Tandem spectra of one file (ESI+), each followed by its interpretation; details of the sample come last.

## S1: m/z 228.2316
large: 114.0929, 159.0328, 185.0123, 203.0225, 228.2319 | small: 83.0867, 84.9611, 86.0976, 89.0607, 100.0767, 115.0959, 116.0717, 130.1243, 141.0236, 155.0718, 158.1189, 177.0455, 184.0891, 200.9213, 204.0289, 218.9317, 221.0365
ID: Best ion formula, uncertain: C14H30NO+. A better scan would help confirm this. Observed at 1.1 min.

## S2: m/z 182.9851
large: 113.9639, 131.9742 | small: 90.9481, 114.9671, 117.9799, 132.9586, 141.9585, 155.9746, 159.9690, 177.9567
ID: Likely inorganic or metal-containing ion. Estimated probability 0.80. Observed at 1.2 min.

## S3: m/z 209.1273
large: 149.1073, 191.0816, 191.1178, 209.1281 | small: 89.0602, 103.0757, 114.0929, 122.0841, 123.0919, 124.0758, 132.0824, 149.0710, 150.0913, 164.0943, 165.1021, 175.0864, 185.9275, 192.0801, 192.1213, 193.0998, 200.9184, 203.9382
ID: Best ion formula, uncertain: C11H17N2O2+. Estimated probability 0.59. Observed at 1.2 min.
Peaks: m/z 209.1281 C11H17N2O2+ precursor; m/z 191.1178 C11H15N2O+ (loss of H2O); m/z 175.0864 C10H11N2O+ (loss of CH6O); m/z 165.1021 C9H13N2O+ (loss of C2H4O); m/z 150.0913 C9H12NO+ (loss of C2H5NO); m/z 149.1073 C9H13N2+ (loss of C2H4O2); m/z 149.0710 C8H9N2O+ (loss of C3H8O); m/z 132.0824 C9H10N+ (loss of C2H7NO2); m/z 124.0758 C7H10NO+ (loss of C4H7NO); m/z 123.0919 C7H11N2+ (loss of C4H6O2); m/z 114.0929 C6H12NO+ (loss of C5H5NO); m/z 103.0757 C5H11O2+ (loss of C6H6N2)

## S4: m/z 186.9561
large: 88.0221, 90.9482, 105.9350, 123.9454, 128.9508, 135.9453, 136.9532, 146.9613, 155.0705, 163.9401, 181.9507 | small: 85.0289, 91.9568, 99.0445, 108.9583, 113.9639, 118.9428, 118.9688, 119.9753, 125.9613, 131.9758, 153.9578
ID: Likely inorganic or metal-containing ion. Estimated probability 0.80. Observed at 1.2 min.

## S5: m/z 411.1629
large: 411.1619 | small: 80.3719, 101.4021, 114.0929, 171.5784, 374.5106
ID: Ion formula C18H28NaO9+; adduct and structure open. This ion alone may not settle the call. Observed at 1.2 min.

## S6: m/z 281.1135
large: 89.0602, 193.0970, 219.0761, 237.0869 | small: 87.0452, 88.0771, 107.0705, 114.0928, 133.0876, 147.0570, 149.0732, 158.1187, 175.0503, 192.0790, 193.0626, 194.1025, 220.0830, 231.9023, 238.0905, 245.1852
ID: Best ion formula, uncertain: C13H17N2O5+. A better scan would help confirm this. Estimated probability 0.71. Observed at 1.2 min.
Candidates for C13H18N2O6 [M+H-H2O]+, with the chance of each: 0.16 Cc1ccc(NC(=O)OCCO)cc1NC(=O)OCCO; 0.84 something else
Peaks: m/z 237.0869 C11H13N2O4+ (loss of C2H4O); m/z 219.0761 C11H11N2O3+ (loss of C2H6O2); m/z 193.0970 C10H13N2O2+ (loss of C3H4O3); m/z 175.0503 C9H7N2O2+ (loss of C4H10O3); m/z 147.0570 C8H7N2O+ (loss of C5H10O4); m/z 133.0876 C6H13O3+ (loss of C7H4N2O2); m/z 114.0928 C6H12NO+ (loss of C7H5NO4); m/z 107.0705 C4H11O3+ (loss of C9H6N2O2); m/z 89.0602 C4H9O2+ (loss of C9H8N2O3); m/z 88.0771 C4H10NO+ (loss of C9H7NO4)

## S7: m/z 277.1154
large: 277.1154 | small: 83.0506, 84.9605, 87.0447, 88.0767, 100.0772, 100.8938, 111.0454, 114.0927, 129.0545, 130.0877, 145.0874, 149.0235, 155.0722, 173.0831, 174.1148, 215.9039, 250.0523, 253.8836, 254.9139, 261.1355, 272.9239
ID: [M+Na]+ of C12H18N2O4; a weak lead is Cc1ccc(NC(=O)OCCOCCO)cc1N or something close to it. Likely class: Benzene and substituted derivatives. This ion alone may not settle the call. Estimated probability 0.50. Observed at 1.2 min.
Peaks: m/z 277.1154 C12H18N2NaO4+ precursor; m/z 149.0235 C8H5O3+ (loss of C4H13N2NaO); m/z 145.0874 C7H13O3+ (loss of C5H5N2NaO); m/z 130.0877 C6H12NO2+ (loss of C6H6NNaO2); m/z 129.0545 C6H9O3+ (loss of C6H9N2NaO); m/z 114.0927 C6H12NO+ (loss of C6H6NNaO3); m/z 111.0454 C6H7O2+ (loss of C6H11N2NaO2); m/z 100.0772 C5H10NO+ (loss of C7H8NNaO3); m/z 88.0767 C4H10NO+ (loss of C8H8NNaO3); m/z 87.0447 C4H7O2+ (loss of C8H11N2NaO2); m/z 83.0506 C5H7O+ (loss of C7H11N2NaO3)

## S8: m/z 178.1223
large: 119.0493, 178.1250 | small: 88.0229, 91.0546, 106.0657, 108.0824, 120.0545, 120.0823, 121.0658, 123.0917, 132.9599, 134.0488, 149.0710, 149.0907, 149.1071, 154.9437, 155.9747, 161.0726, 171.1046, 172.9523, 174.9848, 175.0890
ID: Ion formula C11H16NO+; adduct and structure open. Observed at 1.2 min.

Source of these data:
Organism or sample type: Homo sapiens
Mass spectrometer: Q Exactive
Preparation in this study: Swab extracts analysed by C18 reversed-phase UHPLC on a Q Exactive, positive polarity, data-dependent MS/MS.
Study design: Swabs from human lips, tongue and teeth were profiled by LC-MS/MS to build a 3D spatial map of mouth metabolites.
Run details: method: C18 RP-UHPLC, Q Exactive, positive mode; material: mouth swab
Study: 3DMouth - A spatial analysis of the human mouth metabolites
